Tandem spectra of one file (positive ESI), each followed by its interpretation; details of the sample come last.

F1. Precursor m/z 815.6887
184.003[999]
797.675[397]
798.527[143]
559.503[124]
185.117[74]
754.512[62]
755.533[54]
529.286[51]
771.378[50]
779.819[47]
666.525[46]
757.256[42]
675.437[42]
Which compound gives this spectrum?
Tentative composition C50H91N2O6+. It comes off at 4653 s.
Assigned peaks: 797.675 C50H89N2O5+; 559.503 C32H67N2O5+; 185.117 C10H17O3+

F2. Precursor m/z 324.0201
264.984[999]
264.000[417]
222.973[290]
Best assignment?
Losses from the precursor: C2H4O2 to 264.000. Ranked ion formulas (unconfirmed): C10H14NO7S2+, score 0.10. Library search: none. It comes off at 4654 s.

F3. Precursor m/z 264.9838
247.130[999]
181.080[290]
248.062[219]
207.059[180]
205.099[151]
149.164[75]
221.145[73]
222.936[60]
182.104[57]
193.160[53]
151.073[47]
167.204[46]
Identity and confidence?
Likely inorganic or metal-containing ion. A better scan would help confirm this. It comes off at 4661 s.

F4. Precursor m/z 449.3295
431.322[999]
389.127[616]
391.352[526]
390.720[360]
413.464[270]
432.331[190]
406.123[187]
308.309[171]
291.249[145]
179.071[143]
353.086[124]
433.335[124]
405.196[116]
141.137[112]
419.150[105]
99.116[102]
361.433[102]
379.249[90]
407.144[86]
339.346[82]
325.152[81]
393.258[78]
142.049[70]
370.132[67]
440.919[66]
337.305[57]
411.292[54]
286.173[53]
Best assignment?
Losses from the precursor: C2H8NO4P to 308.309. Fragments with one fitting formula: 142.049 C6H8NO3+. No formula scored well. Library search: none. It comes off at 4664 s.

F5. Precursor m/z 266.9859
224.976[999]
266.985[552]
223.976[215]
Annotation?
Likely inorganic or metal-containing ion. It comes off at 4668 s.

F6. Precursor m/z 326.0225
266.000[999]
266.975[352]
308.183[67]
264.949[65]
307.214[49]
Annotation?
Likely inorganic or metal-containing ion. A better scan would help confirm this. It comes off at 4700 s.

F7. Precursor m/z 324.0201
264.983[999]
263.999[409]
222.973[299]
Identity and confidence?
Likely inorganic or metal-containing ion. A better scan would help confirm this. It comes off at 4716 s.

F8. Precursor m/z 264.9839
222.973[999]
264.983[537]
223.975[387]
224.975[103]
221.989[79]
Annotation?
Likely inorganic or metal-containing ion. It comes off at 4722 s.

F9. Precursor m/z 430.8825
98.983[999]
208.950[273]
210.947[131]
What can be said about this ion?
Likely inorganic or metal-containing ion. It comes off at 4723 s.

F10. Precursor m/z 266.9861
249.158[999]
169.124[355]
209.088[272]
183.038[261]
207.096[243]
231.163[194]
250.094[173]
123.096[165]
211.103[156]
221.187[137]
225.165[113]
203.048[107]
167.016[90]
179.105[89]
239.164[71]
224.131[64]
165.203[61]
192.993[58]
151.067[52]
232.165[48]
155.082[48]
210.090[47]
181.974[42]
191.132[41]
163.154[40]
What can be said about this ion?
Likely inorganic or metal-containing ion. A better scan would help confirm this. It comes off at 4731 s.

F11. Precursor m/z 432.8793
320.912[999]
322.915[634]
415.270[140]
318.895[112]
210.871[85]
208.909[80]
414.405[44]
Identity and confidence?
Likely inorganic or metal-containing ion. A better scan would help confirm this. It comes off at 4747 s.

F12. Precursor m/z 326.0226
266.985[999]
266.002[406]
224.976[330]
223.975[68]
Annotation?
Likely inorganic or metal-containing ion. It comes off at 4761 s.

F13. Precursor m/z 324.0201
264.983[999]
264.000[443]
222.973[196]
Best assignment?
Losses from the precursor: C2H4O2 to 264.000. Ranked ion formulas (unconfirmed): C9H10NO12+, score 0.76; C10H14NO7S2+, score 0.09. The first would be C9H9NO12 as [M+H]+. If C9H10NO12+: fragments: 264.983 C7H5O11+, 264.000 C7H6NO10+, 222.973 C5H3O10+. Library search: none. It comes off at 4777 s.

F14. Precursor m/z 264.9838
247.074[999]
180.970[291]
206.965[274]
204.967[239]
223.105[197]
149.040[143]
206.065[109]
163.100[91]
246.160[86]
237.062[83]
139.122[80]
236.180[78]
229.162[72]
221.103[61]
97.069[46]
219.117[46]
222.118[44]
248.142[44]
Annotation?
Likely inorganic or metal-containing ion. A better scan would help confirm this. It comes off at 4785 s.

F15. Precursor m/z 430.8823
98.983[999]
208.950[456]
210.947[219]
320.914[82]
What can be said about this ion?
Likely inorganic or metal-containing ion. It comes off at 4785 s.

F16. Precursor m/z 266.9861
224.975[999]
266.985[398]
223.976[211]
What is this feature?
Likely inorganic or metal-containing ion. It comes off at 4793 s.

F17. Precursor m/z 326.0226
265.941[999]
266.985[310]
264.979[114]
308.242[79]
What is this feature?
Likely inorganic or metal-containing ion. A better scan would help confirm this. It comes off at 4824 s.

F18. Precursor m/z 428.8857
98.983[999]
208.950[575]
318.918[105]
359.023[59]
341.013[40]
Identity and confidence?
Likely inorganic or metal-containing ion. It comes off at 4844 s.

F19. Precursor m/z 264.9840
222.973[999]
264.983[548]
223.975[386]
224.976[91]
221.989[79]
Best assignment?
Likely inorganic or metal-containing ion. It comes off at 4847 s.

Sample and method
Organism or sample type: Homo sapiens
Mass spectrometer: LTQ Orbitrap Velos
Sample: time: 48 h; method: lipidomics LC-MS/MS, positive mode, C18 column, LTQ Orbitrap Velos; extract: MPLEx chloroform/methanol, organic phase (lipids); material: cultured lung cells, lipid extract; treatment: pandemic H1N1 influenza virus (Cal04); strain: Calu-3
Title: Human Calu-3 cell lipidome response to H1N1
Keywords: omics, lipidomics, H7N9
Accession: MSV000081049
